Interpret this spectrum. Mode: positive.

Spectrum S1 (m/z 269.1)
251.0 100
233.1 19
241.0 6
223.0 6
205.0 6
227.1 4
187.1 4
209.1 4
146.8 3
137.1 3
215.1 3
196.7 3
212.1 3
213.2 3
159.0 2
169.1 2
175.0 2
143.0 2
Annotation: Ion formula probably C14H21O5+. The call may need more than this one scan. Eluted at 2405 s. Energy setting: 35.

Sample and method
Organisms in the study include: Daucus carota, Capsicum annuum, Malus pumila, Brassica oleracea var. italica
Instrument: LTQ-FT (Thermo Fisher Scientific)
Run details: tissue: fruit; isolate: KDRI2022_SE62_KP014; organism: Cucurbita maxima
Data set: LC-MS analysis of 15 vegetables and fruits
